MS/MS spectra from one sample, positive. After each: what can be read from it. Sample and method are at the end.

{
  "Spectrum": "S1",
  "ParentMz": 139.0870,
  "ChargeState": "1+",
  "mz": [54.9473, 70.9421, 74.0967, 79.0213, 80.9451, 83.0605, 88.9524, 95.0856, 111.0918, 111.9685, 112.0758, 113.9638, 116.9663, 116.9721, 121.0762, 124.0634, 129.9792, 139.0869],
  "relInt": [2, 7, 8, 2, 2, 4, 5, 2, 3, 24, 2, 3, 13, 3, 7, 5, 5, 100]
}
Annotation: Tentative composition C7H11N2O+. A better scan would help confirm this. Eluted at 1.4 min.

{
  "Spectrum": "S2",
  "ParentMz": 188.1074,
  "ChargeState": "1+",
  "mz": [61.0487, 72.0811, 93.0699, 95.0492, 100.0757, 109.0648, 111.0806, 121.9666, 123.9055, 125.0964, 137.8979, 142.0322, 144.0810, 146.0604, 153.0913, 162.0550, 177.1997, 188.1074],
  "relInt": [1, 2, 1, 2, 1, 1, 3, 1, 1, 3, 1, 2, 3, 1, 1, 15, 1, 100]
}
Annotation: Likely calcium adduct ion: CaC6H18N3O+. Estimated probability 0.52. Eluted at 1.4 min.

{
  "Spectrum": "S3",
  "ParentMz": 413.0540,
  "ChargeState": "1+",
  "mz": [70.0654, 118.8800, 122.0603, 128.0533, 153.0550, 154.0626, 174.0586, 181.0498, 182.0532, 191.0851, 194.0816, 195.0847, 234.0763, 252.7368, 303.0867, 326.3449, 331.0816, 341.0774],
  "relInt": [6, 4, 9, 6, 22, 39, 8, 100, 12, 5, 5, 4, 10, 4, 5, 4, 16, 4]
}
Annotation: By mass alone: 153.0550 C8H9O3+, 122.0603 C7H8NO+, 70.0654 C4H8N+. Formula: undetermined. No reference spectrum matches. Eluted at 1.5 min.

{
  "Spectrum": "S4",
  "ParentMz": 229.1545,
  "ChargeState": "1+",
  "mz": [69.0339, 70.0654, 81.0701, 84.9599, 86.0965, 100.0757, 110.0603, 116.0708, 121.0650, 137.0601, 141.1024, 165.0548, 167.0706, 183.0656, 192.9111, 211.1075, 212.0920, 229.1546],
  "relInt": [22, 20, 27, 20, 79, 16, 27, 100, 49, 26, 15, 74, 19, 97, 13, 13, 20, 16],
  "ann": ["C4H5O+", "C4H8N+", "C6H9+", "", "C5H12N+", "C5H10NO+", "C6H8NO+", "C5H10NO2+", "C8H9O+", "C8H9O2+", "C7H13N2O+", "", "", "", "", "", "", "C11H21N2O3+ precursor"]
}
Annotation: Tentative composition C11H21N2O3+. Estimated probability 0.53. Eluted at 1.5 min.
Structure candidates for C11H20N2O3 [M+H]+, most likely first: H-Ile-Pro-OH, CCC(C)C(N)C(=O)N1CCCC1C(=O)O (0.21); Leucylproline, CC(C)CC(N)C(=O)N1CCCC1C(=O)O (0.04); none of these (0.75)

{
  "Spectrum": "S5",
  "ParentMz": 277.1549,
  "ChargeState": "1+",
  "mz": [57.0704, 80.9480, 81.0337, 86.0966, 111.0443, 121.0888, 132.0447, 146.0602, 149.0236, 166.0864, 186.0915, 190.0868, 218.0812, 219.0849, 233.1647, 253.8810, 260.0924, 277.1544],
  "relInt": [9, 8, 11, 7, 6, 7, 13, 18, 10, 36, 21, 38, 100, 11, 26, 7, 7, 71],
  "ann": ["C4H9+", "", "C5H5O+", "C5H12N+", "C6H7O2+", "", "C8H6NO+", "C9H8NO+", "C8H5O3+", "C9H12NO2+", "C12H12NO+", "C11H12NO2+", "C12H12NO3+", "", "C14H21N2O+", "", "", "C15H21N2O3+ precursor"]
}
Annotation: Tentative composition C15H21N2O3+. Estimated probability 0.55. Eluted at 1.5 min.
Structure candidates for C15H20N2O3 [M+H]+, most likely first: COc1ccc(OC)c2c1cc(C(=O)NC(C)C)n2C (0.14); none of these (0.86)

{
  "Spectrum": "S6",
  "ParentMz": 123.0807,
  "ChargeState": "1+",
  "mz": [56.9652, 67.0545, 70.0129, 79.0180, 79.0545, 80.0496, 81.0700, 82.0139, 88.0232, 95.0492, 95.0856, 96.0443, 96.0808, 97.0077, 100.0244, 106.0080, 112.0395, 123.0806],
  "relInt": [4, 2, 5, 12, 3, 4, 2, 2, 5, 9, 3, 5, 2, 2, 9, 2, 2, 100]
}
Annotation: Ion C8H11O+, likely [M+H]+ of C8H10O; structure open. Eluted at 1.5 min.

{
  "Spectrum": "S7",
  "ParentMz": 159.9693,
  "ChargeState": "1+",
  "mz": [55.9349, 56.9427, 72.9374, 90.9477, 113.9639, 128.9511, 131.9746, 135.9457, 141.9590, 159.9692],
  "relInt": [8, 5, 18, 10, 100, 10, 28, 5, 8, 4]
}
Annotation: Reads as inorganic or metal-containing ion. Estimated probability 0.80. Eluted at 1.5 min.

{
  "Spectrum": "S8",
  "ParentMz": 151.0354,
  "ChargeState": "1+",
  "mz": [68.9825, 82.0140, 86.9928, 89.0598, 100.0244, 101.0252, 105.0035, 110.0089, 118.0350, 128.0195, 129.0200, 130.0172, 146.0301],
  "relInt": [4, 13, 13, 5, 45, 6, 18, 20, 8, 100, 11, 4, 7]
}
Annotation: Likely magnesium adduct ion: MgC5H7N2O2+. Estimated probability 0.79. Eluted at 1.5 min.

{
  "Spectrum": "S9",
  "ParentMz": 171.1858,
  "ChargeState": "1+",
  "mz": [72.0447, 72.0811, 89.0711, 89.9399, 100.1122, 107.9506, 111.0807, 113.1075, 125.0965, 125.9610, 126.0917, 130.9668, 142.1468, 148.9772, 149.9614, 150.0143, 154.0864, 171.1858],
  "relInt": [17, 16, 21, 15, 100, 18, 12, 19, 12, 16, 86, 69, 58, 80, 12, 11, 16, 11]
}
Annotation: Ion C10H23N2+, likely [M+H]+ of C10H22N2; structure open. Much of the strong signal is not assigned to this ion. Eluted at 1.5 min.

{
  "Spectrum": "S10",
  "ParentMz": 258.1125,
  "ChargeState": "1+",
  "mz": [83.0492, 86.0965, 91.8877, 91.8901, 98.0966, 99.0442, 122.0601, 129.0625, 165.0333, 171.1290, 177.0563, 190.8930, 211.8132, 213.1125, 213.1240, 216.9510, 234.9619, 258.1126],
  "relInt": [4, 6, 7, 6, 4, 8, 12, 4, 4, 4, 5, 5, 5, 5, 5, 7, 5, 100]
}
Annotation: Ion C15H16NO3+, likely [M+H]+ of C15H15NO3; structure open. Eluted at 1.5 min.

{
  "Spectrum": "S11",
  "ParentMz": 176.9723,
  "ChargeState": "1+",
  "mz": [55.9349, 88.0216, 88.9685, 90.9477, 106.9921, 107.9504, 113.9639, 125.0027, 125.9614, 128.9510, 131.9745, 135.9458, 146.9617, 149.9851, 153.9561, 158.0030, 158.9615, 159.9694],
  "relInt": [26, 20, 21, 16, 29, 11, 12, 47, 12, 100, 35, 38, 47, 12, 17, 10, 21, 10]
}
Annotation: Reads as inorganic or metal-containing ion. Estimated probability 0.80. Eluted at 1.6 min.

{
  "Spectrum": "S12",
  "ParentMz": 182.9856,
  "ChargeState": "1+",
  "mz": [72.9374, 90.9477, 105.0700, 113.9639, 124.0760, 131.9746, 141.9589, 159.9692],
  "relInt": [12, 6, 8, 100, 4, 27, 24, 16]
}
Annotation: Reads as inorganic or metal-containing ion. Estimated probability 0.80. Eluted at 1.6 min.

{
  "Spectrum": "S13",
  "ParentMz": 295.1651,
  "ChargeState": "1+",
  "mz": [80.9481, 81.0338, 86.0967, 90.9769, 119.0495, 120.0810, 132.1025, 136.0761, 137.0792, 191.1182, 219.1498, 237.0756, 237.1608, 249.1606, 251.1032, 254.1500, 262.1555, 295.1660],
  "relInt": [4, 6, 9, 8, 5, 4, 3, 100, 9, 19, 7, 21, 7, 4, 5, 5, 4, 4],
  "ann": ["", "C5H5O+", "C5H12N+", "", "C8H7O+", "", "", "C8H10NO+", "", "C11H15N2O+", "C13H19N2O+", "", "C13H21N2O2+", "", "C12H15N2O4+", "", "", "C15H23N2O4+ precursor"]
}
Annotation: Likely H-Tyr-Ile-OH, CCC(C)C(NC(=O)C(N)Cc1ccc(O)cc1)C(=O)O or a close isomer (C15H22N2O4, [M+H]+). Likely class: Carboxylic acids and derivatives. Estimated probability 0.74. Eluted at 1.6 min.

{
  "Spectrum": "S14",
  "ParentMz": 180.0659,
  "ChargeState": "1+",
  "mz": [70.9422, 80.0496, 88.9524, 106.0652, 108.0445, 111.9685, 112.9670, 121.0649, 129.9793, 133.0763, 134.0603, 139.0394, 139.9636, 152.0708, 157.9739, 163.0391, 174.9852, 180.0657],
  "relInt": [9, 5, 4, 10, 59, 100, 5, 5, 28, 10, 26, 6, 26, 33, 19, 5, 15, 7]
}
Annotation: Likely calcium adduct ion: CaC4H13N4Na+. Estimated probability 0.53. Eluted at 1.6 min.

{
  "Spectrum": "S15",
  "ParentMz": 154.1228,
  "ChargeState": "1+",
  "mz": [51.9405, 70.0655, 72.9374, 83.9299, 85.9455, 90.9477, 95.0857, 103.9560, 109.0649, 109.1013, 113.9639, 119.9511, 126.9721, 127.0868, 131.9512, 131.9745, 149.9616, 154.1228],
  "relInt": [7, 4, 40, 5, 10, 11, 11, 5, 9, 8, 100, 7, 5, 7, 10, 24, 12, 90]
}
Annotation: Tentative composition C9H16NO+. A better scan would help confirm this. Much of the strong signal is not assigned to this ion. Eluted at 1.6 min.

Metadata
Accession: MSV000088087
